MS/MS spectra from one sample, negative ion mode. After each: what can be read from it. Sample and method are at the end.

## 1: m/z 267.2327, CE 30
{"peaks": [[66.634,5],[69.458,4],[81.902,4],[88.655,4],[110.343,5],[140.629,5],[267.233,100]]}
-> Ion formula C17H31O2-; adduct and structure open. A better scan would help confirm this. Retention time: 4.2 min.

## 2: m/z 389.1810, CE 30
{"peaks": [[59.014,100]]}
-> Tentative composition C18H29O9-. (p = 0.67) The spectrum may be mixed. Retention time: 4.2 min.
Peak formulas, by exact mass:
  59.014 C2H3O2-

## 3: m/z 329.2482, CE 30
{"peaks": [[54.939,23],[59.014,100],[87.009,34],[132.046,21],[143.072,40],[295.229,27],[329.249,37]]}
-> Formula: undetermined. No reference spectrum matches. The spectrum may be mixed. Retention time: 4.2 min.

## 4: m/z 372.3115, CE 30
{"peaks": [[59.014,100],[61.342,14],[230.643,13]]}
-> Ion formula C21H42NO4-; adduct and structure open. A better scan would help confirm this. (p = 0.98). Retention time: 4.2 min.
Peak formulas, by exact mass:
  59.014 C2H3O2-

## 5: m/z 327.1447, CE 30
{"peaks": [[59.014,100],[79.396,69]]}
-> Ion formula C16H23O7-; adduct and structure open. A better scan would help confirm this. (p = 0.92) The spectrum may be mixed. Retention time: 4.2 min.
Peak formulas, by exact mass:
  59.014 C2H3O2-

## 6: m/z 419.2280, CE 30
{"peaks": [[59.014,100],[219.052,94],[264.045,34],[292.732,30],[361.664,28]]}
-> Tentative composition C20H35O9-. A better scan would help confirm this. The spectrum may be mixed. Retention time: 4.2 min.

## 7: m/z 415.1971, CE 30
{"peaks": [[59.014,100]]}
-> Tentative composition C20H31O9-. (p = 0.71) The spectrum may be mixed. Retention time: 4.2 min.
Peak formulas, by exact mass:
  59.014 C2H3O2-

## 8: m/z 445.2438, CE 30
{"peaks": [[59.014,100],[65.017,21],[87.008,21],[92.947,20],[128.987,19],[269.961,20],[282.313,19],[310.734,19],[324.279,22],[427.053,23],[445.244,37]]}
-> Tentative composition C22H37O9-. A better scan would help confirm this. Much of the strong signal is not assigned to this ion. The spectrum may be mixed. Retention time: 4.3 min.

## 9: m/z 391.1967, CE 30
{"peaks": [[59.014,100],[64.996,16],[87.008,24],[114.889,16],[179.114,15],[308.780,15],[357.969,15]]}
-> Tentative composition C18H31O9-. A better scan would help confirm this. (p = 0.87). Retention time: 4.3 min.
Peak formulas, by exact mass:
  87.008 C3H3O3-
  59.014 C2H3O2-

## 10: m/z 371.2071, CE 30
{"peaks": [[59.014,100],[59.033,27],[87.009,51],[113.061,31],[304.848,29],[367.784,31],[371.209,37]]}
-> Ion formula C19H31O7-; adduct and structure open. A better scan would help confirm this. (p = 0.94) The spectrum may be mixed. Retention time: 4.3 min.
Peak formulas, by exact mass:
  371.209 C19H31O7- precursor
  113.061 C6H9O2-
  87.009 C3H3O3-
  59.014 C2H3O2-

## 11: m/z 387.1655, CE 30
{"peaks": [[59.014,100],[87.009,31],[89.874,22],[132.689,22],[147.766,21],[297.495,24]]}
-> Ion formula C18H27O9-; adduct and structure open. (p = 0.94) The spectrum may be mixed. Retention time: 4.3 min.
Peak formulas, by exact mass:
  87.009 C3H3O3-
  59.014 C2H3O2-

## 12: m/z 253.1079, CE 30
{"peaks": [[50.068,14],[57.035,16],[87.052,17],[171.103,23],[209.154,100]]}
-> Tentative composition C13H17O5-. This ion alone may not settle the call. The spectrum may be mixed. Retention time: 4.3 min.

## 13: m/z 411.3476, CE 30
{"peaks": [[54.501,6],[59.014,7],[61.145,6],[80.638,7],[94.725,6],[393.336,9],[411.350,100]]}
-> Ion formula C25H47O4-; adduct and structure open. Retention time: 4.3 min.

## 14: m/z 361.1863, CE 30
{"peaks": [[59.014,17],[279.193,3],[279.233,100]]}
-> Formula: undetermined. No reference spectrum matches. The spectrum may be mixed. Retention time: 4.3 min.

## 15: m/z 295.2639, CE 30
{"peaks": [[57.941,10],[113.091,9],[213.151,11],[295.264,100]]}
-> Tentative composition C19H35O2-. A better scan would help confirm this. The spectrum may be mixed. Retention time: 4.3 min.

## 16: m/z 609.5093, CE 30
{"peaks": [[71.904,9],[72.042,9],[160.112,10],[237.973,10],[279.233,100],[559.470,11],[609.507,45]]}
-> Tentative composition C37H69O6-. Retention time: 4.3 min.
Peak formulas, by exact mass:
  609.507 C37H69O6- precursor
  279.233 C18H31O2-

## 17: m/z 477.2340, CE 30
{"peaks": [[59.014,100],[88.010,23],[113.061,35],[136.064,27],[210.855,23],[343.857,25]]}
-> Tentative composition C22H37O11-. A better scan would help confirm this. (p = 0.84) The spectrum may be mixed. Retention time: 4.3 min.
Peak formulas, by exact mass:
  113.061 C6H9O2-
  59.014 C2H3O2-

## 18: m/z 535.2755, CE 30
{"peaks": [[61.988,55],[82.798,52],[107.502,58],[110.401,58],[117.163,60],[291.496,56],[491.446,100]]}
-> Tentative composition C25H43O12-. This ion alone may not settle the call. Much of the strong signal is not assigned to this ion. The spectrum may be mixed. Retention time: 4.3 min.

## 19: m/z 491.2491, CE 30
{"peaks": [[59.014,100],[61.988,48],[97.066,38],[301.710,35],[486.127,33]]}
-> Tentative composition C23H39O11-. A better scan would help confirm this. (p = 0.78) The spectrum may be mixed. Retention time: 4.3 min.
Peak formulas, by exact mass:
  97.066 C6H9O-
  59.014 C2H3O2-

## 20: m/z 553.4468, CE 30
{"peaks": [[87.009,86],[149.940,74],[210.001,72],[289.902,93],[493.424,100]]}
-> Tentative composition C33H61O6-. Retention time: 4.3 min.

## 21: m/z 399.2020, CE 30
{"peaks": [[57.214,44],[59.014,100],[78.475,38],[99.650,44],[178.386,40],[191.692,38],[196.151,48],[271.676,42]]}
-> Tentative composition C20H31O8-. A better scan would help confirm this. Much of the strong signal is not assigned to this ion. The spectrum may be mixed. Retention time: 4.3 min.

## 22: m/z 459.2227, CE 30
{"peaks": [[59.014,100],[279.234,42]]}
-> Tentative composition C22H35O10-. This ion alone may not settle the call. (p = 0.71) The spectrum may be mixed. Retention time: 4.3 min.
Peak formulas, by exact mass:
  279.234 C18H31O2-
  59.014 C2H3O2-

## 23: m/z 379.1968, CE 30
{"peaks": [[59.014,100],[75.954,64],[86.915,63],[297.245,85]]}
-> Tentative composition C17H31O9-. A better scan would help confirm this. Much of the strong signal is not assigned to this ion. Retention time: 4.3 min.

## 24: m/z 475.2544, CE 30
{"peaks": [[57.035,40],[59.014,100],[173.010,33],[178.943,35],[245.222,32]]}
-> Tentative composition C23H39O10-. A better scan would help confirm this. (p = 0.90) The spectrum may be mixed. Retention time: 4.3 min.
Peak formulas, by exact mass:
  59.014 C2H3O2-
  57.035 C3H5O-

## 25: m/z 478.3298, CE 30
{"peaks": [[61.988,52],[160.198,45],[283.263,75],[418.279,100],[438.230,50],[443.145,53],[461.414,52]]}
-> Tentative composition C24H49NO6P-. A better scan would help confirm this. Much of the strong signal is not assigned to this ion. Retention time: 4.3 min.

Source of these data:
Instrument: Thermo Orbitrap ID-X Tribrid
Sample: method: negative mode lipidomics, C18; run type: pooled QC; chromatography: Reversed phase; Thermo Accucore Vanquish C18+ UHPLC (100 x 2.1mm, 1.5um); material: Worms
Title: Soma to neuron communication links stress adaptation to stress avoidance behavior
